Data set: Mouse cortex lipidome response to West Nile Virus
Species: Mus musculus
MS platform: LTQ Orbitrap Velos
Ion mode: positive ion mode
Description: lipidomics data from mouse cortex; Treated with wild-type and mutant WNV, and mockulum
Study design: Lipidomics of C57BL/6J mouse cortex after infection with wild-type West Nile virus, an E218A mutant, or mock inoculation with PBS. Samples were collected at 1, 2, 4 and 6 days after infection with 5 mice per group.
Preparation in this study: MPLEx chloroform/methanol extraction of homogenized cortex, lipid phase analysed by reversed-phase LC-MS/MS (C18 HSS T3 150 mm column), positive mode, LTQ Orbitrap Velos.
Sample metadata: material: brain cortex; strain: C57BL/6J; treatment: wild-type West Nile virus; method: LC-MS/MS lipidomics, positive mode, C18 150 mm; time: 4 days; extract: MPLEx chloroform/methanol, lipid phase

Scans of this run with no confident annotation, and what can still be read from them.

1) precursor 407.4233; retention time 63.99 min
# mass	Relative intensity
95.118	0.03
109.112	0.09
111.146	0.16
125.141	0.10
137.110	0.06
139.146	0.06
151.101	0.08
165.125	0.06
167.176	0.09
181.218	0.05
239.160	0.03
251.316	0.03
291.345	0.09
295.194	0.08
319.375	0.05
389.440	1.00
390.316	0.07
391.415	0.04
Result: Composition C28H55O+; not identified further. This scan alone may not settle the call. Much of the strong signal is not assigned to this ion.

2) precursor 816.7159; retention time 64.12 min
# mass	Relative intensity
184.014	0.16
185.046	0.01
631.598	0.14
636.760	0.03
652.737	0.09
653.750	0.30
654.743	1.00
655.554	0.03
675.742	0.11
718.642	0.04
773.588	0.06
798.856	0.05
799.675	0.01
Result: Ion formula probably C48H96NO8+. The selected precursor is its M+2 isotope peak.

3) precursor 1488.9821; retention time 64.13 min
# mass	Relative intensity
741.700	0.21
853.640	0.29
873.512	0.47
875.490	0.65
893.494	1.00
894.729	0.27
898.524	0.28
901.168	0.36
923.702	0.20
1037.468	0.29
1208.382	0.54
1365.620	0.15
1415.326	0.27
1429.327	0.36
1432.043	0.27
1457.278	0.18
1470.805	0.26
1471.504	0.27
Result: Ion formula probably C83H144NO17P2+. Much of the strong signal is not assigned to this ion.

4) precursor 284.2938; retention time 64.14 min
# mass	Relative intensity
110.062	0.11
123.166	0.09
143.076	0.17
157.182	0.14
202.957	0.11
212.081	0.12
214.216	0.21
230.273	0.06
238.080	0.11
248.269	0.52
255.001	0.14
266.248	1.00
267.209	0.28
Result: Ion formula probably C18H38NO+.

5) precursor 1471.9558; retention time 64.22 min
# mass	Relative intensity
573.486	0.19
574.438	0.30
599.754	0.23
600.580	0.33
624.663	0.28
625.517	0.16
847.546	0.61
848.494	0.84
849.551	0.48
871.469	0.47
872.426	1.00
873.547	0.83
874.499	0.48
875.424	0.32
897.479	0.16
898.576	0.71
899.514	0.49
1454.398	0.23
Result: Ion formula probably C81H142NaO17P2+. This scan alone may not settle the call. Much of the strong signal is not assigned to this ion.

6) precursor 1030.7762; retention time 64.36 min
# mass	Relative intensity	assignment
91.054	0.18	C7H7+
93.070	0.12	C7H9+
95.085	0.22	C7H11+
97.101	0.09	C7H13+
105.070	0.12	C8H9+
107.085	0.08	C8H11+
109.101	0.14	C8H13+
117.070	0.12	C9H9+
119.085	0.14	C9H11+
123.117	0.07	C9H15+
131.085	0.16	C10H11+
133.101	0.08	C10H13+
145.101	0.09	C11H13+
159.117	0.07	C12H15+
282.279	1.00	C18H36NO+
310.310	0.42	C20H40NO+
623.502	0.43
651.533	0.97
Result: Ion formula probably C61H109NO9P+. This scan alone may not settle the call.
Candidates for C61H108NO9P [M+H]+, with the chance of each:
CCC=CCC=CCC=CCCCCCCCCCC(=O)OCC(COP(=O)(O)OCCNC(=O)CCCCCCCCCCCCCCC)OC(=O)CCCCCCCCCC=CCC=CCC=CCC 6%
CCC=CCC=CCC=CCC=CCC=CCC=CCCCCCCCCCCCCCCCCC(=O)OCC(COP(=O)(O)OCCNC(=O)CCCCCCCCCCCCCCC)OC(=O)CCC 3%
CCC=CCC=CCC=CCCCCCCCCCC(=O)OC(COC(=O)CCCCCCC=CCC=CCC=CCCCCC)COP(=O)(O)OCCNC(=O)CCCCCCCCCCCCCCC 3%
not listed 88%

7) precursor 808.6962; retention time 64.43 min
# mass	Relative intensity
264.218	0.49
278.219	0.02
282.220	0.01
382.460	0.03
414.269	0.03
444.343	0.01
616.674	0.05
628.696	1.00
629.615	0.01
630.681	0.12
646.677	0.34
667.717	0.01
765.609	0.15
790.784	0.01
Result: Composition C49H94NO7+; not identified further. This scan alone may not settle the call.

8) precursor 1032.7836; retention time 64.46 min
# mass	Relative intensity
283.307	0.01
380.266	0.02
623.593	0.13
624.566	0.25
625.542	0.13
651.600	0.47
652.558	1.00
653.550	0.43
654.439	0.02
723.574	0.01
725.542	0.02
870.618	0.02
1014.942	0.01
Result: Ion formula probably C61H109NO9P+. The selected precursor is its M+2 isotope peak.

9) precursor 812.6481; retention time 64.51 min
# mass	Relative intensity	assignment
95.085	0.08	C7H11+
97.101	0.05	C7H13+
120.966	0.11
184.073	0.44	C5H15NO4P+
185.077	0.06
207.997	0.68
264.267	0.06	C18H34N+
265.270	0.05
292.299	0.10	C20H38N+
339.288	0.16	C21H39O3+
349.346	0.06	C24H45O+
367.319	0.09	C23H43O3+
390.276	0.17	C20H41NO4P+
395.351	0.14	C25H47O3+
421.366	0.21	C27H49O3+
423.382	1.00	C27H51O3+
605.548	0.17	C39H73O4+
627.530	0.06
Result: Tentatively the lipid PE O-42:3 (C47H90NO7P, [M+H]+).

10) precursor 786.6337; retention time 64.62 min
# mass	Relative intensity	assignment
184.028	0.02
364.340	0.07
367.293	0.04
390.268	0.15
392.255	1.00	C19H39NO5P+
395.339	0.28
397.457	0.05
418.319	0.05
420.323	0.23
423.333	0.02
448.389	0.01
474.488	0.01
728.633	0.01
743.609	0.02
768.709	0.32
Result: Tentatively the lipid PE O-40:2 (C45H88NO7P, [M+H]+). This scan alone may not settle the call.

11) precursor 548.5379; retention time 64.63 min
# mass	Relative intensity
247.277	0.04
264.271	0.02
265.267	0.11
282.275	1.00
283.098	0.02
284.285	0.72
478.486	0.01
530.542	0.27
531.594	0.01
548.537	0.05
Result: Composition C36H70NO2+; not identified further. This scan alone may not settle the call. Much of the strong signal is not assigned to this ion.

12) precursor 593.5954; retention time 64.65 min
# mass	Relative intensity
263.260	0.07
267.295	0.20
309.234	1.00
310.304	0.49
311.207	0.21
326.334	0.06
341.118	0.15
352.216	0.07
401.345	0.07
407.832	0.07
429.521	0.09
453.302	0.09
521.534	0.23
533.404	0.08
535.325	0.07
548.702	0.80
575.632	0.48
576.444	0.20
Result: Ion formula probably C38H77N2O2+. This scan alone may not settle the call.

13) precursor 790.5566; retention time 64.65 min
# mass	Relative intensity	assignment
98.999	0.01
120.966	0.03
124.999	0.01
140.896	0.01
164.008	0.07
184.073	1.00	C5H15NO4P+
185.076	0.14
186.077	0.04
249.964	0.01
340.040	0.01
422.759	0.01
627.523	0.02
649.516	0.10	C36H74O7P+
711.610	0.01
718.602	0.02
722.798	0.01
732.737	0.01
773.537	0.01
Result: Tentatively the lipid PS 36:1 (C42H80NO10P, [M+H]+). This spectrum alone may not be enough to confirm it.

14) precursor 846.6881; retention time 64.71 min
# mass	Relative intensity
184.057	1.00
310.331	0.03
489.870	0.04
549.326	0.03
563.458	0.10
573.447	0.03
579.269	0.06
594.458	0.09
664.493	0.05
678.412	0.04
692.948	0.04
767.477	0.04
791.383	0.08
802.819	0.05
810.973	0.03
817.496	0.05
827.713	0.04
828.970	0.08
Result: Ion formula probably C48H97NO8P+. This scan alone may not settle the call.

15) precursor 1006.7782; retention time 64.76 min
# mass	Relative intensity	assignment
91.054	0.12	C7H7+
95.085	0.19	C7H11+
97.101	0.07	C7H13+
105.070	0.10	C8H9+
109.101	0.11	C8H13+
119.085	0.14	C9H11+
123.117	0.08	C9H15+
131.085	0.07	C10H11+
133.101	0.11	C10H13+
203.179	0.17	C15H23+
267.268	0.06	C18H35O+
282.279	1.00	C18H36NO+
310.310	0.15	C20H40NO+
313.273	0.15	C19H37O3+
341.304	0.96	C21H41O3+
395.315	0.07	C24H43O4+
599.502	0.13	C39H67O4+
627.534	0.88	C41H71O4+
Result: Ion formula probably C59H109NO9P+.
Candidates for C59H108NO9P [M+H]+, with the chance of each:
CCCCCC=CCC=CCC=CCC=CCCCC(=O)OC(COC(=O)CCCCCCCCCCCCCCCCC)COP(=O)(O)OCCNC(=O)CCCCCCCCCCCCCCC 25%
CCCCCC=CCC=CCC=CCC=CCCCC(=O)OCC(COP(=O)(O)OCCNC(=O)CCCCCCCCCCCCCCC)OC(=O)CCCCCCCCCCCCCCCCC 20%
not listed 55%

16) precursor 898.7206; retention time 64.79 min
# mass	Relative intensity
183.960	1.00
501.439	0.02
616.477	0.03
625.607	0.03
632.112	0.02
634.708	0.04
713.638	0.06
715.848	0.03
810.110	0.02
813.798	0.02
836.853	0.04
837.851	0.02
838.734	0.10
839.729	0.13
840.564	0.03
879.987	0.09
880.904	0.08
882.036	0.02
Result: Ion formula probably C52H101NO8P+. This scan alone may not settle the call.

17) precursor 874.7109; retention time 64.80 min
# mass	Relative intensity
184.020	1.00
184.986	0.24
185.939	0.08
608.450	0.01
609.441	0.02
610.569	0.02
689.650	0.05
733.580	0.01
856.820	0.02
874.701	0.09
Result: Ion formula probably C50H99NO8P+. The selected precursor is its M+2 isotope peak.

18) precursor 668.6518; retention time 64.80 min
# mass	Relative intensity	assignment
95.085	0.02
109.101	0.01
252.268	0.02
264.268	0.20	C18H34N+
265.252	0.07	C18H33O+
269.247	0.02
282.279	0.33	C18H36NO+
297.278	0.02
300.289	0.35	C18H38NO2+
318.300	0.18	C18H40NO3+
325.310	0.02
368.388	0.09	C24H50NO+
384.346	0.01
412.378	0.02
440.408	0.02
614.621	0.01
632.632	0.14	C42H82NO2+
650.643	1.00	C42H84NO3+
Result: Tentatively the lipid Cer 42:0;O3 (C42H85NO4, [M+H]+).

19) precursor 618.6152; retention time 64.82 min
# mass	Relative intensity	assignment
252.261	0.02
264.222	0.78
264.828	0.03
282.248	0.07
292.260	0.02
354.361	0.05
588.656	0.17
600.580	1.00	C41H76O2+•
601.345	0.03
Result: Tentatively the lipid Cer 41:1;O2 (C41H81NO3, [M+H-H2O]+). This scan alone may not settle the call.

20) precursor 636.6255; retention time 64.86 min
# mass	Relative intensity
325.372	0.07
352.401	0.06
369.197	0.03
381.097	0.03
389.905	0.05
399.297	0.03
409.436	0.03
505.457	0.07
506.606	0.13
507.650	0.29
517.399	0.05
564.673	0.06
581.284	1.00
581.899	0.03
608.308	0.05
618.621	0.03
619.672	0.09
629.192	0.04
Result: Ion formula probably C41H82NO3+. Much of the strong signal is not assigned to this ion.

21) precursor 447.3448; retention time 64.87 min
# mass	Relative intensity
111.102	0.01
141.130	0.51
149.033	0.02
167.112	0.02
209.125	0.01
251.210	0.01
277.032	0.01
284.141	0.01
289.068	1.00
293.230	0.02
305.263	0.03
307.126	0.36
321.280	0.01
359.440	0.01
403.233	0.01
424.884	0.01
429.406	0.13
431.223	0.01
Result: Ion formula probably C28H47O4+. This scan alone may not settle the call. Much of the strong signal is not assigned to this ion.

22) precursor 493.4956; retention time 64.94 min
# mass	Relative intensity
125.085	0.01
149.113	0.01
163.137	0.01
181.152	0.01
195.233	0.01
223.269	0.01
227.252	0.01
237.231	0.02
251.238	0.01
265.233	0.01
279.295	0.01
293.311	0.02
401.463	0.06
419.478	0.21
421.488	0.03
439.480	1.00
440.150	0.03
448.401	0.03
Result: Ion formula probably C33H65O2+. This ion alone may not settle the call. Much of the strong signal is not assigned to this ion.

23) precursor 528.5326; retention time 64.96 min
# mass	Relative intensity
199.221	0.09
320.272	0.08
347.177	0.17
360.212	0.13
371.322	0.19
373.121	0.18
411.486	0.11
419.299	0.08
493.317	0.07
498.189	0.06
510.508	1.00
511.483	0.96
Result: Ion formula probably C33H70NO3+. This scan alone may not settle the call.

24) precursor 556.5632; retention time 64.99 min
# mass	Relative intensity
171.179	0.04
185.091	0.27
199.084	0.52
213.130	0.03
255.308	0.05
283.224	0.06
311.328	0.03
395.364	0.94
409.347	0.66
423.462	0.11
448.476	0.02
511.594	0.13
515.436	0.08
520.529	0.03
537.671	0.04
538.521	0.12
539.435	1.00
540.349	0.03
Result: Ion formula probably C35H74NO3+. This scan alone may not settle the call. Much of the strong signal is not assigned to this ion.

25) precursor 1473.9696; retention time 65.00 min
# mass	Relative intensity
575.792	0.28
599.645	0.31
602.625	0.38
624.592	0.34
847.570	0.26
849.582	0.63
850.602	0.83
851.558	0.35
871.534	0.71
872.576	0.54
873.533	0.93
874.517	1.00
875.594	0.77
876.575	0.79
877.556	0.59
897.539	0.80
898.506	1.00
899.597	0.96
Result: Ion formula probably C81H144NaO17P2+. This scan alone may not settle the call. Much of the strong signal is not assigned to this ion.
